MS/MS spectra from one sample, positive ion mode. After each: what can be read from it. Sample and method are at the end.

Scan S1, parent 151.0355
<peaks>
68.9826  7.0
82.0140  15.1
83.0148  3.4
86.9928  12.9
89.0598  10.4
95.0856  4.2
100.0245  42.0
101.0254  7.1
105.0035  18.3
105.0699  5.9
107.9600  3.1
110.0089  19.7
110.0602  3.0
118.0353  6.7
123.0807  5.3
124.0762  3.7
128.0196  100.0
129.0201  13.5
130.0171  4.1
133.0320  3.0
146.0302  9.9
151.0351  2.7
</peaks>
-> Likely magnesium adduct ion: MgC5H7N2O2+. Estimated probability 0.79. Eluted at 1.2 min.

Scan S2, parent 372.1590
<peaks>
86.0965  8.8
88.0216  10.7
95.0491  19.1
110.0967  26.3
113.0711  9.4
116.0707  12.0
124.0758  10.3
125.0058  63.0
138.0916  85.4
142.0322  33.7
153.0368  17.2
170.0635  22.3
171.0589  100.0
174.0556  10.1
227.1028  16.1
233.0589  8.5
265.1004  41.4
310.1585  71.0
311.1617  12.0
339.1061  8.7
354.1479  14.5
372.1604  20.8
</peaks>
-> Best ion formula, uncertain: C16H26N3O5S+. Estimated probability 0.78. Eluted at 0.6 min.
Fragment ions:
86.0965: C5H12N+
88.0216: C3H6NS+
95.0491: C6H7O+
110.0967: C7H12N+
113.0711: C5H9N2O+
116.0707: C5H10NO2+
124.0758: C7H10NO+
125.0058: C6H5OS+
138.0916: C8H12NO+
142.0322: C6H8NOS+
153.0368: C8H9OS+
170.0635: C8H12NOS+
171.0589: C7H11N2OS+
174.0556: C10H8NO2+
227.1028: C10H15N2O4+
233.0589: C8H13N2O4S+
265.1004: C13H17N2O2S+
310.1585: C15H24N3O2S+ loss of CH2O3
354.1479: C16H24N3O4S+ loss of H2O
372.1604: C16H26N3O5S+ (precursor)

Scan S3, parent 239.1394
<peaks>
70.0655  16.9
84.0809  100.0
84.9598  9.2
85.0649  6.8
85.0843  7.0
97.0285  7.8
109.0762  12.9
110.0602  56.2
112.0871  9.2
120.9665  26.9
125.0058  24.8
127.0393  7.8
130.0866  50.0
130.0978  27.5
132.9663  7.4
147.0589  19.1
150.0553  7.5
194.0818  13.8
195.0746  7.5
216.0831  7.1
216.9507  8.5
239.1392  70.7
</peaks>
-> Best ion formula, uncertain: C12H19N2O3+. Likely class: Carboxylic acids and derivatives. Estimated probability 0.89. Eluted at 0.3 min.
Fragment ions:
70.0655: C4H8N+
84.0809: C5H10N+
85.0649: C5H9O+
97.0285: C5H5O2+
109.0762: C6H9N2+
110.0602: C6H8NO+
127.0393: C6H7O3+
130.0866: C6H12NO2+
150.0553: C8H8NO2+ loss of C4H11NO
194.0818: C10H12NO3+ loss of C2H7N
239.1392: C12H19N2O3+ (precursor)

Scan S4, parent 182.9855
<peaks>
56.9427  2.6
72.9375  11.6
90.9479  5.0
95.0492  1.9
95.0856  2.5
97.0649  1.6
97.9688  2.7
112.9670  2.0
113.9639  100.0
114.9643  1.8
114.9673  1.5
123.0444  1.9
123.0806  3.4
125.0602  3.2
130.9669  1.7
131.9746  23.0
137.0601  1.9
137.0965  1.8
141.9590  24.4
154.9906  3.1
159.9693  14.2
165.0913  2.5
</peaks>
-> Likely inorganic or metal-containing ion. Estimated probability 0.80. Eluted at 1.3 min.

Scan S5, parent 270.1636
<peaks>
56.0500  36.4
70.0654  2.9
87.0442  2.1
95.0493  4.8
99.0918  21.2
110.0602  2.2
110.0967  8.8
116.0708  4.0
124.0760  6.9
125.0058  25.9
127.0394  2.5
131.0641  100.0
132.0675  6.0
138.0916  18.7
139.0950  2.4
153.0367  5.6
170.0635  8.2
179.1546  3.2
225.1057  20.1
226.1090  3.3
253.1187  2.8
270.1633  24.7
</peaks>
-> Tentatively C=C(NC)NCCSCc1ccc(CN(C)C)o1 (C13H23N3OS, [M+H]+). Likely class: Organonitrogen compounds. Estimated probability 0.52. Eluted at 0.6 min.
Fragment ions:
56.0500: C3H6N+
95.0493: C6H7O+
99.0918: C5H11N2+
110.0967: C7H12N+
124.0760: C7H10NO+
125.0058: C6H5OS+
131.0641: C5H11N2S+
138.0916: C8H12NO+
153.0367: C8H9OS+
170.0635: C8H12NOS+
225.1057: C11H17N2OS+ loss of C2H7N
270.1633: C13H24N3OS+ (precursor)
Ranked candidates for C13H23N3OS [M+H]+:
C=C(NC)NCCSCc1ccc(CN(C)C)o1, p=0.52
other, p=0.48

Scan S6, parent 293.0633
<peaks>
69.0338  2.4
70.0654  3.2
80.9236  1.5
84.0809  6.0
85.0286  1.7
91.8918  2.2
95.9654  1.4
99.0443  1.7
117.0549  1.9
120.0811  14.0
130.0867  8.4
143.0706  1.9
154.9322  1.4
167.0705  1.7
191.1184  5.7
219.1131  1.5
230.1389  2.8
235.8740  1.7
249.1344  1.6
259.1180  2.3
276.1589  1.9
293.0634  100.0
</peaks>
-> Low-mass fragments fit 143.0706 C7H11O3+, 130.0867 C6H12NO2+, 117.0549 C5H9O3+, 99.0443 C5H7O2+, 85.0286 C4H5O2+, 84.0809 C5H10N+, 70.0654 C4H8N+, 69.0338 C4H5O+. Often a marker: 84.0809 (lysine or pipecolate immonium), 70.0654 (proline immonium); isomers are possible. Eluted at 1.0 min.

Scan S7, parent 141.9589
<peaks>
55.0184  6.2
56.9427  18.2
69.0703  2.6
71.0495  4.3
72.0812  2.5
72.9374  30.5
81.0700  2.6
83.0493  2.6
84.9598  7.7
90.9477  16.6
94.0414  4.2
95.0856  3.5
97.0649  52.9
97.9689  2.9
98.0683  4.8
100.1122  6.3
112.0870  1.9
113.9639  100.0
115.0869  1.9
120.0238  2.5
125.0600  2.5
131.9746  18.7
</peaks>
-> Likely iron adduct ion: FeC3H4NO2+. Estimated probability 0.97. Eluted at 0.8 min.

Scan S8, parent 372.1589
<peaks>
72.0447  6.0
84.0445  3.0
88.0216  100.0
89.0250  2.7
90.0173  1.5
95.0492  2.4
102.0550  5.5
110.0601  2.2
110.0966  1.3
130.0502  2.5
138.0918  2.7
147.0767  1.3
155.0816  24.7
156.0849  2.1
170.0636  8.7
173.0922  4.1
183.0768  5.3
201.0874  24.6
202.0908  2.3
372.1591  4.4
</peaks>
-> Tentative formulas, best first: C16H26N3O5S+, score 0.76. The first would be C16H25N3O5S as [M+H]+. Assuming C16H26N3O5S+: peaks explained: 201.0874 C8H13N2O4+, 183.0768 C8H11N2O3+, 173.0922 C7H13N2O3+, 170.0636 C8H12NOS+, 155.0816 C7H11N2O2+, 102.0550 C4H8NO2+, 88.0216 C3H6NS+, 72.0447 C3H6NO+. Eluted at 0.9 min.

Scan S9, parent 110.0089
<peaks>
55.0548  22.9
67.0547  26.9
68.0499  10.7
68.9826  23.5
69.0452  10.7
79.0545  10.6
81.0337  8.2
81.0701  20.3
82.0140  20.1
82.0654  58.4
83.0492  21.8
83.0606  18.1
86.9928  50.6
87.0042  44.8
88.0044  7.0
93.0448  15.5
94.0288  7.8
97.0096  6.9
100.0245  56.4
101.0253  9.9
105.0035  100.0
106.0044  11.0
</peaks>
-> Likely magnesium adduct ion: MgC3H4NO2+. Estimated probability 0.79. Eluted at 1.3 min.

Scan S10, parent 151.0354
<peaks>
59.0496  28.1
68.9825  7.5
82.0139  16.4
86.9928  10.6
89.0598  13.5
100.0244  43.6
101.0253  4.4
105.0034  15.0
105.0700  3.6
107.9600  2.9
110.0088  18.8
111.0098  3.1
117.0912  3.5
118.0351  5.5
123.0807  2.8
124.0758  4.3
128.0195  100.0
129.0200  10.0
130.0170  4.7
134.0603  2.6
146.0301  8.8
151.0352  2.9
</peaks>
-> Likely magnesium adduct ion: MgC5H7N2O2+. Estimated probability 0.79. Eluted at 0.8 min.

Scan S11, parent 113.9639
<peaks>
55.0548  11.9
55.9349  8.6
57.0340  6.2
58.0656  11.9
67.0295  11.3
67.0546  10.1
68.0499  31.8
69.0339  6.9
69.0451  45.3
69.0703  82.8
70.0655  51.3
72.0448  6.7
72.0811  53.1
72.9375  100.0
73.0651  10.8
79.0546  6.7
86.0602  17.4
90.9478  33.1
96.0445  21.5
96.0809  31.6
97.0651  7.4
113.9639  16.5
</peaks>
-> Likely iron adduct ion: FeC2H4NO+. Estimated probability 0.97. Eluted at 1.3 min.

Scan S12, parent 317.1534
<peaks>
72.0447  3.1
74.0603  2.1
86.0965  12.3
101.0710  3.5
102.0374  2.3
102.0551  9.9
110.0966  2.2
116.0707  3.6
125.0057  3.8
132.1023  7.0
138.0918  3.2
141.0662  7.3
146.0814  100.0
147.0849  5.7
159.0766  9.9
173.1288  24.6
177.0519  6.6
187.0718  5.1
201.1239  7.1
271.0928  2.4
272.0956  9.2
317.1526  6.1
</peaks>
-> Low-mass fragments fit 173.1288 C8H17N2O2+, 159.0766 C6H11N2O3+, 146.0814 C6H12NO3+, 141.0662 C6H9N2O2+, 132.1023 C6H14NO2+, 102.0551 C4H8NO2+, 86.0965 C5H12N+. Tentative formulas, best first: C14H25N2O4S+, score 0.43. Eluted at 0.9 min.

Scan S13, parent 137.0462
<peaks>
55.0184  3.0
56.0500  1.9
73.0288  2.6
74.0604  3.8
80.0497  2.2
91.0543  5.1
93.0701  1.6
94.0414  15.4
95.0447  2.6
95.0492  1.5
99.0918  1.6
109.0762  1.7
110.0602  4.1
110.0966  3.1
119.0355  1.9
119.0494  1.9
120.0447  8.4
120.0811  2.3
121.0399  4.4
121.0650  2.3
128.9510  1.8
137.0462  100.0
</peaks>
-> Best ion formula, uncertain: C5H5N4O+. A better scan would help confirm this. Eluted at 0.5 min.

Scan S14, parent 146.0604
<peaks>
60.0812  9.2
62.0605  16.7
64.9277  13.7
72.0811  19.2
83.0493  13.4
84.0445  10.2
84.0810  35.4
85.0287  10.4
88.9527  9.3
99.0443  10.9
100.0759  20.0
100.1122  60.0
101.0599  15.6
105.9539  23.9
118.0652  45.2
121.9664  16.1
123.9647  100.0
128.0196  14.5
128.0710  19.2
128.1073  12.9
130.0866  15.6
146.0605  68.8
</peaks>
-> The ion is C9H8NO+. A better scan would help confirm this. Much of the strong signal is not assigned to this ion. Eluted at 1.2 min.

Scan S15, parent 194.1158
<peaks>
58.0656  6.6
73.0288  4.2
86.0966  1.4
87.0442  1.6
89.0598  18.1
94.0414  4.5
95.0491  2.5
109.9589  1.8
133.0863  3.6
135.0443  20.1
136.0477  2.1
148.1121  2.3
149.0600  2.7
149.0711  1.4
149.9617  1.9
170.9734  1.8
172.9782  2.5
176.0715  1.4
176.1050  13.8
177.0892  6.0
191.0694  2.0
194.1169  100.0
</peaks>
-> Likely gabapentin, NCC1(CC(=O)O)CCCCC1 (C9H17NO2, [M+Na]+). Likely class: Carboxylic acids and derivatives. Estimated probability 0.77. Eluted at 1.4 min.
Fragment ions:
58.0656: C3H8N+
73.0288: C3H5O2+
86.0966: C5H12N+
87.0442: C4H7O2+
94.0414: C6H6O+•
95.0491: C6H7O+ loss of C3H10NNaO
176.1050: C9H15NNaO+ loss of H2O
177.0892: C9H14NaO2+ loss of NH3
194.1169: C9H17NNaO2+ (precursor)
Ranked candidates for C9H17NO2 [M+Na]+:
gabapentin, NCC1(CC(=O)O)CCCCC1, p=0.77
other, p=0.23

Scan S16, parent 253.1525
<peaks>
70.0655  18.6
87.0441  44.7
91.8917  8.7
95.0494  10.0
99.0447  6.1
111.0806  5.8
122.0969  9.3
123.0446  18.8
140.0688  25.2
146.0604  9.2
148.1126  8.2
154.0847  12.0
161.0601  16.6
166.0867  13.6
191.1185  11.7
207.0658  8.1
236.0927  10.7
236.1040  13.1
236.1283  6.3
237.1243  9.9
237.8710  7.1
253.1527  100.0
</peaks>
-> Ion C11H22N2NaO3+, likely [M+Na]+ of C11H22N2O3; structure open. Likely class: Carboxylic acids and derivatives. A better scan would help confirm this. Estimated probability 0.87. Eluted at 0.7 min.
Fragment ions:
70.0655: C4H8N+
87.0441: C4H7O2+
95.0494: C6H7O+
99.0447: C5H7O2+
111.0806: C7H11O+
122.0969: C8H12N+
123.0446: C7H7O2+
140.0688: C5H11NNaO2+
148.1126: C10H14N+
154.0847: C6H13NNaO2+ loss of C5H9NO
166.0867: C9H12NO2+ loss of C2H10NNaO
253.1527: C11H22N2NaO3+ (precursor)

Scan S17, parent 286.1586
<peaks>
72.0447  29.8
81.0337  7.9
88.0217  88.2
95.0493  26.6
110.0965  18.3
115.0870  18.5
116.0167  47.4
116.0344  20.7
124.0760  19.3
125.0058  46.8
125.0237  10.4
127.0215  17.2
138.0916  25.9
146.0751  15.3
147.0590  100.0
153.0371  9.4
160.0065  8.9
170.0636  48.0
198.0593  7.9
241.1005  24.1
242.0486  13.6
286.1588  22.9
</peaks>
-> Neutral losses: C2H7N to 241.1005. Low-mass fragments fit 138.0916 C8H12NO+, 124.0760 C7H10NO+, 115.0870 C5H11N2O+, 110.0965 C7H12N+, 95.0493 C6H7O+, 81.0337 C5H5O+, 72.0447 C3H6NO+. Tentative formulas, best first: C13H24N3O2S+, score 0.30. Eluted at 0.8 min.

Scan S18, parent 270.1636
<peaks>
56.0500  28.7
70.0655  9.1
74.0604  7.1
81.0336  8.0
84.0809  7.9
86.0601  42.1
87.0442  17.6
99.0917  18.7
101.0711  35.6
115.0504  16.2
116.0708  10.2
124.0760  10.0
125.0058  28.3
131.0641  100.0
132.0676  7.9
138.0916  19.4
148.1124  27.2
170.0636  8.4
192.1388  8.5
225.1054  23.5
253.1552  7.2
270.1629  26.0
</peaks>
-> Neutral losses: C2H7N to 225.1054. Low-mass fragments fit 148.1124 C10H14N+, 138.0916 C8H12NO+, 124.0760 C7H10NO+, 101.0711 C4H9N2O+, 99.0917 C5H11N2+, 86.0601 C4H8NO+, 84.0809 C5H10N+, 81.0336 C5H5O+, 74.0604 C3H8NO+, 70.0655 C4H8N+, 56.0500 C3H6N+. Tentative formulas, best first: C13H24N3OS+, score 0.49. Eluted at 0.9 min.

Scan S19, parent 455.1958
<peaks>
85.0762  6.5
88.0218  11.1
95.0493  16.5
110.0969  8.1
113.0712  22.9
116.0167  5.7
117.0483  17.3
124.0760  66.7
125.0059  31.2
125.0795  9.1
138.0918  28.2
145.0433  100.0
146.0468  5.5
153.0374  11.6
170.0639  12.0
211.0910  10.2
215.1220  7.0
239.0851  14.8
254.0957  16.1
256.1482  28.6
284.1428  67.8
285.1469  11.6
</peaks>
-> Low-mass fragments fit 138.0918 C8H12NO+, 124.0760 C7H10NO+, 113.0712 C5H9N2O+, 110.0969 C7H12N+, 95.0493 C6H7O+, 85.0762 C4H9N2+. Tentative formulas, best first: C20H31N4O6S+, score 0.12. Eluted at 1.3 min.

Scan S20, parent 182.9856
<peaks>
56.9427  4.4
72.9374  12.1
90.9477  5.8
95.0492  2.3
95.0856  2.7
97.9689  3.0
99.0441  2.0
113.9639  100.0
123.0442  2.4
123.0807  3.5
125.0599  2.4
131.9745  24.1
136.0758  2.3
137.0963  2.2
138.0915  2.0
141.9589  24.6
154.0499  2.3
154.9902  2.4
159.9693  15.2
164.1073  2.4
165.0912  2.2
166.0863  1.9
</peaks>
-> Likely inorganic or metal-containing ion. Estimated probability 0.80. Eluted at 0.7 min.

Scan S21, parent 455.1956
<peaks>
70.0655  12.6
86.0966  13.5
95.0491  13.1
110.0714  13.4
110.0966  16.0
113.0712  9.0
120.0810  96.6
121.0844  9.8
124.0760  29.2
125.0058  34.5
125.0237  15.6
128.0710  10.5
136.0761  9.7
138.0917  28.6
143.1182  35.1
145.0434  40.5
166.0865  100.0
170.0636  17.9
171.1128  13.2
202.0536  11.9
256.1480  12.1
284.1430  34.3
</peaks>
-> Low-mass fragments fit 171.1128 C8H15N2O2+, 143.1182 C7H15N2O+, 138.0917 C8H12NO+, 136.0761 C8H10NO+, 128.0710 C6H10NO2+, 125.0237 C6H5O3+, 124.0760 C7H10NO+, 120.0810 C8H10N+, 113.0712 C5H9N2O+, 110.0966 C7H12N+, 110.0714 C5H8N3+, 95.0491 C6H7O+, 86.0966 C5H12N+, 70.0655 C4H8N+. Often a marker: 120.0810 (phenylalanine immonium); isomers are possible. Tentative formulas, best first: C20H31N4O6S+, score 0.10. Eluted at 0.5 min.

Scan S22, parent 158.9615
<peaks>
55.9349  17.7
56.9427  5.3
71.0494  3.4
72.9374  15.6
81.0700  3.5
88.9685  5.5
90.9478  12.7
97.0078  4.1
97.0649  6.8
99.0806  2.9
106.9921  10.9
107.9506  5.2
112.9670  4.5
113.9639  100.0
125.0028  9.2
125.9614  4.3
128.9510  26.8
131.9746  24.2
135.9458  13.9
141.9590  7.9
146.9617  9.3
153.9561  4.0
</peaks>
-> Likely inorganic or metal-containing ion. Estimated probability 0.80. Eluted at 1.1 min.

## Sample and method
Organism: Homo sapiens
Instrument: Q Exactive
Study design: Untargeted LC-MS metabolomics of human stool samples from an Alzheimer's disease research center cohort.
Material: stool
Data set: U19 Stanford ADRC Samples
